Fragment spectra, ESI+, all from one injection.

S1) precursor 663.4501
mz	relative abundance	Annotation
95.0854	16	C7H11+
97.1010	9	C7H13+
109.1010	9	C8H13+
111.1167	6	C8H15+
121.1008	6	C9H13+
135.1165	21	C10H15+
153.1270	20	C10H17O+
199.1323	19
217.1428	17
296.3302	6
439.2024	16	C26H32O4P+
495.2643	100	C30H40O4P+ loss of C12H24
551.3277	52	C34H48O4P+ loss of C8H16
607.3897	12	C38H56O4P+ loss of C4H8
Call: [M+H]+ of C42H63O4P; best candidate, uncertain: Tris(2,4-di-tert-butylphenyl)phosphate, CC(C)(C)c1ccc(OP(=O)(Oc2ccc(C(C)(C)C)cc2C(C)(C)C)Oc2ccc(C(C)(C)C)cc2C(C)(C)C)c(C(C)(C)C)c1. Retention time: 4023 s.
Chance of each structure for C42H63O4P [M+H]+: Tris(2,4-di-tert-butylphenyl)phosphate, CC(C)(C)c1ccc(OP(=O)(Oc2ccc(C(C)(C)C)cc2C(C)(C)C)Oc2ccc(C(C)(C)C)cc2C(C)(C)C)c(C(C)(C)C)c1 0.55; tris(3,5-ditert-butylphenyl) phosphate, CC(C)(C)c1cc(OP(=O)(Oc2cc(C(C)(C)C)cc(C(C)(C)C)c2)Oc2cc(C(C)(C)C)cc(C(C)(C)C)c2)cc(C(C)(C)C)c1 0.11; tris(3,4-ditert-butylphenyl) phosphate, CC(C)(C)c1ccc(OP(=O)(Oc2ccc(C(C)(C)C)c(C(C)(C)C)c2)Oc2ccc(C(C)(C)C)c(C(C)(C)C)c2)cc1C(C)(C)C 0.06; tris(2,5-ditert-butylphenyl) phosphate, CC(C)(C)c1ccc(C(C)(C)C)c(OP(=O)(Oc2cc(C(C)(C)C)ccc2C(C)(C)C)Oc2cc(C(C)(C)C)ccc2C(C)(C)C)c1 0.06; tris(2,3-ditert-butylphenyl) phosphate, CC(C)(C)c1cccc(OP(=O)(Oc2cccc(C(C)(C)C)c2C(C)(C)C)Oc2cccc(C(C)(C)C)c2C(C)(C)C)c1C(C)(C)C 0.04; not listed 0.18

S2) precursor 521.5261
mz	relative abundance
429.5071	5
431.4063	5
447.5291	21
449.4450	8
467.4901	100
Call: Reads as inorganic or metal-containing ion. A better scan would help confirm this. Retention time: 4005 s.

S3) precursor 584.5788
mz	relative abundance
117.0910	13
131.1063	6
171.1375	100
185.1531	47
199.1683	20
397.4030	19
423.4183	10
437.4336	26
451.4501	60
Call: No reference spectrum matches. No confident formula. Fragments with one fitting formula: 131.1063 C7H15O2+, 117.0910 C6H13O2+. Retention time: 4015 s.

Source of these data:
Source: Mus musculus
Acquired on: LTQ Orbitrap Velos
Preparation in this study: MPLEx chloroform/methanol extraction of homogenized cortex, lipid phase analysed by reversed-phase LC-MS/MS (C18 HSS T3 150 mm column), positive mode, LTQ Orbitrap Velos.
Treatment: wild-type West Nile virus
Strain: C57BL/6J
Extract: MPLEx chloroform/methanol, lipid phase
Method: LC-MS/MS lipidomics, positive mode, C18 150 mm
Time: 1 days
Material: brain cortex
Project: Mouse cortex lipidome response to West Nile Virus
